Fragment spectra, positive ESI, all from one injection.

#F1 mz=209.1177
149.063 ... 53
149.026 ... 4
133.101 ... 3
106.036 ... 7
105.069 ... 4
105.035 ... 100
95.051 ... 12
Likely formula C12H16O3 ([M+H]+, ion C12H17O3+). Class: Benzene and substituted derivatives. A better scan would help confirm this. Eluted at 4.0 min.
Annotated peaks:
- 105.069 = C8H9+
- 105.035 = C7H5O+
- 95.051 = C6H7O+
Chance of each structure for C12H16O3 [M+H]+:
- 0.30 2-propoxyethyl benzoate, CCCOCCOC(=O)c1ccccc1
- 0.08 2-propan-2-yloxyethyl benzoate, CC(C)OCCOC(=O)c1ccccc1
- 0.62 none of these

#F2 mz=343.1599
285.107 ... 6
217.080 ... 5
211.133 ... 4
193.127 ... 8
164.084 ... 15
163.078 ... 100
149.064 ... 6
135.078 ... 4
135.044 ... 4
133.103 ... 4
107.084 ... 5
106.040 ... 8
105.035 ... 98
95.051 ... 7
Tentative composition C20H24ClN2O+. A better scan would help confirm this. Eluted at 5.0 min.
Annotated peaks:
- 285.107 = C18H18ClO+
- 217.080 = C14H14Cl+
- 133.103 = C10H13+
- 107.084 = C8H11+
- 105.035 = C7H5O+
- 95.051 = C6H7O+

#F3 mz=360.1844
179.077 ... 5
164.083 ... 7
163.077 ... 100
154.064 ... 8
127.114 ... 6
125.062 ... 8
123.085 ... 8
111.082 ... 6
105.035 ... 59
Tentatively Di(propylene glycol) dibenzoate, CC(COCC(C)OC(=O)c1ccccc1)OC(=O)c1ccccc1 (C20H22O5, [M+NH4]+). Eluted at 4.3 min.
Annotated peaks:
- 163.077 = C10H11O2+
- 154.064 = C11H8N+
- 127.114 = C8H15O+
- 125.062 = C7H9O2+
- 111.082 = C7H11O+
- 105.035 = C7H5O+
Chance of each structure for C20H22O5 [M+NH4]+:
- 0.61 Di(propylene glycol) dibenzoate, CC(COCC(C)OC(=O)c1ccccc1)OC(=O)c1ccccc1
- 0.14 2-(2-benzoyloxypropoxy)propyl benzoate, CC(COC(=O)c1ccccc1)OCC(C)OC(=O)c1ccccc1
- 0.06 2-(1-benzoyloxypropan-2-yloxy)propyl benzoate, CC(COC(=O)c1ccccc1)OC(C)COC(=O)c1ccccc1
- 0.04 3-(3-benzoyloxypropoxy)propyl benzoate, O=C(OCCCOCCCOC(=O)c1ccccc1)c1ccccc1
- 0.15 none of these

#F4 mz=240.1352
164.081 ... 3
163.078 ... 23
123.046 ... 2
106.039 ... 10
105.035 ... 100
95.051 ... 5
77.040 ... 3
Ranked ion formulas (unconfirmed): C11H18N3O3+, score 0.65. If right, neutral C11H17N3O3, [M+H]+. Under C11H18N3O3+: main product ions: 105.035 C7H5O+, 95.051 C6H7O+. Eluted at 4.6 min.

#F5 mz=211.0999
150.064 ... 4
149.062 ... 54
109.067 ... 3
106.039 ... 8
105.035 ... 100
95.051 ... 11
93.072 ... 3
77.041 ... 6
Ranked ion formulas (unconfirmed): C8H19O4S+, score 0.23. Eluted at 4.2 min.

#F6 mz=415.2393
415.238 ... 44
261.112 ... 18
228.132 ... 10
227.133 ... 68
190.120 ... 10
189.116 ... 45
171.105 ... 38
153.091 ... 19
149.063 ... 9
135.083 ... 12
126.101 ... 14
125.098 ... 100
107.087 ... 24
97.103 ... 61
Fragments with one fitting formula: 107.087 C8H11+, 97.103 C7H13+. Eluted at 4.9 min.

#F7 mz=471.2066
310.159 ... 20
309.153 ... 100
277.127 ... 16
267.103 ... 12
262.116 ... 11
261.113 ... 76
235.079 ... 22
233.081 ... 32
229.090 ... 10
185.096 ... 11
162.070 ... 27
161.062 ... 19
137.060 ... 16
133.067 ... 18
Tentative composition C26H31O8+. A better scan would help confirm this. Eluted at 4.5 min.
Annotated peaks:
- 277.127 = C12H21O7+
- 267.103 = C17H15O3+
- 261.113 = C15H17O4+
- 235.079 = C9H15O7+
- 233.081 = C13H13O4+
- 229.090 = C7H17O8+
- 185.096 = C13H13O+
- 161.062 = C10H9O2+
- 137.060 = C8H9O2+
- 133.067 = C9H9O+

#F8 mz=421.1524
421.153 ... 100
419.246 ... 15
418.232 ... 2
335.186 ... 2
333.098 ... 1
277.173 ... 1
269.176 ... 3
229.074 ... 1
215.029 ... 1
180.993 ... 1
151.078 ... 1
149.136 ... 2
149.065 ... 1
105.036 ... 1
Tentative composition C19H26NaO9+. A better scan would help confirm this. Eluted at 4.5 min.

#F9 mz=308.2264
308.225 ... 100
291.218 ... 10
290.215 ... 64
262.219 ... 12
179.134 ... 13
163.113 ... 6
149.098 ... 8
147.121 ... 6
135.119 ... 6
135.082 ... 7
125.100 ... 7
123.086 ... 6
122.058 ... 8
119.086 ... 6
Tentative composition C15H34NO3S+. Eluted at 4.3 min.
Annotated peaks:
- 308.225 = C15H34NO3S+ precursor
- 290.215 = C15H32NO2S+
- 262.219 = C14H32NOS+
- 163.113 = C11H15O+
- 147.121 = C8H19S+
- 135.119 = C10H15+
- 135.082 = C9H11O+
- 119.086 = C9H11+

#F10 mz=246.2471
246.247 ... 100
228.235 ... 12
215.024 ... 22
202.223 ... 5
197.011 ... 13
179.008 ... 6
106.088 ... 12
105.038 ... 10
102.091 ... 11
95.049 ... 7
Precursor loses H2O to 228.235. Fragments with one fitting formula: 106.088 C4H12NO2+. Eluted at 4.6 min.

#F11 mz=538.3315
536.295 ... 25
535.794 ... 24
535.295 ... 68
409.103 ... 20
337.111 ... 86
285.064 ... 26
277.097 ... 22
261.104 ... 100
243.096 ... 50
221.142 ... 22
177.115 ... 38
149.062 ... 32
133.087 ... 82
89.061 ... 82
Fragments with one fitting formula: 89.061 C4H9O2+. Often a marker: 89.061 (polyethylene glycol unit); isomers are possible. Eluted at 4.0 min.

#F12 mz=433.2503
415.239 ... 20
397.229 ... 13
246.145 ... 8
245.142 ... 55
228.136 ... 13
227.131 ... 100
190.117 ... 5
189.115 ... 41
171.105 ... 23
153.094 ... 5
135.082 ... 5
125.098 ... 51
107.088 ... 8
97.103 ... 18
Precursor loses H2O to 415.239, 2 H2O to 397.229. Fragments with one fitting formula: 125.098 C8H13O+, 97.103 C7H13+. Eluted at 4.9 min.

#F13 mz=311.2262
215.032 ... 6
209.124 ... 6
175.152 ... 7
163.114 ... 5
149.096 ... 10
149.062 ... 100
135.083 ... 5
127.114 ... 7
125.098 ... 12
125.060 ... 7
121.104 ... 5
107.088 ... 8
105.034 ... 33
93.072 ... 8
Fragments with one fitting formula: 127.114 C8H15O+, 125.098 C8H13O+. Eluted at 4.4 min.

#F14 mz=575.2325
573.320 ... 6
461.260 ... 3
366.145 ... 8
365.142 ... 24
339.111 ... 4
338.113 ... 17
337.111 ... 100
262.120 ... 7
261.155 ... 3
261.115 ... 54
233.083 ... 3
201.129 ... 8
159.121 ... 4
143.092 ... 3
Tentative composition C31H36NaO9+. A better scan would help confirm this. Eluted at 5.1 min.
Annotated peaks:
- 365.142 = C22H21O5+
- 339.111 = C16H19O8+
- 337.111 = C20H17O5+
- 261.115 = C15H17O4+
- 201.129 = C14H17O+

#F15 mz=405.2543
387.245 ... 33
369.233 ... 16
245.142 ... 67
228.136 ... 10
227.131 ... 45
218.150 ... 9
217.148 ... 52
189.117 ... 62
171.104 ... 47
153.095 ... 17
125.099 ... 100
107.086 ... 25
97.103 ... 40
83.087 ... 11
Ion formula C20H37O8+; adduct and structure open. Much of the strong signal is not assigned to this ion. Eluted at 4.7 min.

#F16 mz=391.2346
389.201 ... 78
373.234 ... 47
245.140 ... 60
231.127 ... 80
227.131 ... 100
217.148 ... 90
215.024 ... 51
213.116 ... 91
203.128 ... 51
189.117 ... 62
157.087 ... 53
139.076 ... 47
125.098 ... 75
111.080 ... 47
Tentative composition C19H35O8+. A better scan would help confirm this. Eluted at 4.4 min.

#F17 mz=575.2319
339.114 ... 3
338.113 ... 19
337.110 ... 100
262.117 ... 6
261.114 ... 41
Tentative composition C31H36NaO9+. Eluted at 4.6 min.
Annotated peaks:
- 337.110 = C20H17O5+
- 261.114 = C15H17O4+

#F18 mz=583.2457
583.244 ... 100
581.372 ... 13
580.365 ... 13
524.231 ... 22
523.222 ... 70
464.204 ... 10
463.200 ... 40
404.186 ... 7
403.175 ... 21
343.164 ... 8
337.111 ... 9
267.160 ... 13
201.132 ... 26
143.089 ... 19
Tentative composition C28H39O13+. A better scan would help confirm this. Eluted at 5.1 min.
Annotated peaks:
- 583.244 = C28H39O13+ precursor
- 523.222 = C26H35O11+
- 463.200 = C24H31O9+
- 403.175 = C22H27O7+
- 343.164 = C13H27O10+
- 337.111 = C13H21O10+
- 267.160 = C15H23O4+

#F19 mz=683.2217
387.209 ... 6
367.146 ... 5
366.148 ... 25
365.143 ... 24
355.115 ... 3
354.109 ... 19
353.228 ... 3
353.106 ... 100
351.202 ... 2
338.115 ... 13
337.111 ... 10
Ranked ion formulas (unconfirmed): C31H39O17+, score 0.39. Eluted at 5.2 min.

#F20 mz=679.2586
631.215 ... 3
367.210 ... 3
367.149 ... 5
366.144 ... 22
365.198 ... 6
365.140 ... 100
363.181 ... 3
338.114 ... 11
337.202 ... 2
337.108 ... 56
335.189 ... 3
Ranked ion formulas (unconfirmed): C33H43O15+, score 0.45. Eluted at 4.1 min.

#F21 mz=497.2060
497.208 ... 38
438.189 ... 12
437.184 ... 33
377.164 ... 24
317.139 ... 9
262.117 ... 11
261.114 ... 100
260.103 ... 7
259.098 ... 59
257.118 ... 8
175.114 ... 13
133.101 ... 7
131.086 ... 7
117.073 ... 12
Likely formula C22H34O11 ([M+Na]+, ion C22H34NaO11+). A better scan would help confirm this. Eluted at 4.8 min.
Annotated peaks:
- 377.164 = C20H25O7+
- 317.139 = C16H22NaO5+
- 261.114 = C15H17O4+
- 259.098 = C15H15O4+
- 175.114 = C12H15O+
- 133.101 = C10H13+
- 131.086 = C10H11+

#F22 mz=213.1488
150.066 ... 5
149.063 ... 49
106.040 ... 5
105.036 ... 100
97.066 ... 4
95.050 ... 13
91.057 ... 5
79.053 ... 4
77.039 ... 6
Tentative composition C12H21O3+. The call may need more than this one scan. Eluted at 4.4 min.
Annotated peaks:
- 105.036 = C7H5O+
- 95.050 = C6H7O+
- 79.053 = C6H7+
- 77.039 = C6H5+

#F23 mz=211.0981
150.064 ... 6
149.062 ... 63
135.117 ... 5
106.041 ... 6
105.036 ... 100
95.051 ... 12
Ion formula C11H15O4+; adduct and structure open. A better scan would help confirm this. Much of the strong signal is not assigned to this ion. Eluted at 4.9 min.

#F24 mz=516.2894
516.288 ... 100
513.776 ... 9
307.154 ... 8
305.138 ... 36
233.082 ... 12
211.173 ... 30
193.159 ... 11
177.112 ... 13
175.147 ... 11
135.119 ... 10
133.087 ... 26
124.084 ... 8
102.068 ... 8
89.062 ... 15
Fragments with one fitting formula: 135.119 C10H15+, 89.062 C4H9O2+. Often a marker: 89.062 (polyethylene glycol unit); isomers are possible. Eluted at 4.0 min.

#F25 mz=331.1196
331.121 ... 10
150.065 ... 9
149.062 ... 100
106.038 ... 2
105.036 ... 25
Tentative composition C18H19O6+. A better scan would help confirm this. Much of the strong signal is not assigned to this ion. Eluted at 4.8 min.

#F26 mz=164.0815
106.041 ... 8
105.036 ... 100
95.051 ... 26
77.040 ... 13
Tentative composition C8H10N3O+. Much of the strong signal is not assigned to this ion. Eluted at 4.5 min.

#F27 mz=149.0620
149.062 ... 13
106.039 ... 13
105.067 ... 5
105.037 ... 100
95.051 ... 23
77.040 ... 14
Ranked ion formulas (unconfirmed): C6H13O2S+, score 0.24. Eluted at 4.5 min.

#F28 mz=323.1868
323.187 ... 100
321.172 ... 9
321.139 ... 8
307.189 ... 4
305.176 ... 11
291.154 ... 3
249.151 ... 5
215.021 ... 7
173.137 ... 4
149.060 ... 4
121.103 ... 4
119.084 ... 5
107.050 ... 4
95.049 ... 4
Likely formula C18H26O5 ([M+H]+, ion C18H27O5+). A better scan would help confirm this. Eluted at 4.1 min.
Annotated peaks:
- 323.187 = C18H27O5+ precursor
- 305.176 = C18H25O4+
- 249.151 = C15H21O3+
- 149.060 = C9H9O2+
- 121.103 = C9H13+
- 119.084 = C9H11+
- 107.050 = C7H7O+
- 95.049 = C6H7O+

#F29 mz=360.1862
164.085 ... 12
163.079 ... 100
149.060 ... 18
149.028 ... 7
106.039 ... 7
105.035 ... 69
Tentative composition C20H27ClN3O+. This ion alone may not settle the call. Much of the strong signal is not assigned to this ion. Eluted at 5.0 min.

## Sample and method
Organism or sample type: Homo sapiens
MS platform: maXis
Preparation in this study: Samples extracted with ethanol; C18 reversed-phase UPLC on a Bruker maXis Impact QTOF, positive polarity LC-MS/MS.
Clinical group: healthy late preterm infant
Method: C18 RP-UPLC maXis Impact positive mode
Material: skin swab
Tags: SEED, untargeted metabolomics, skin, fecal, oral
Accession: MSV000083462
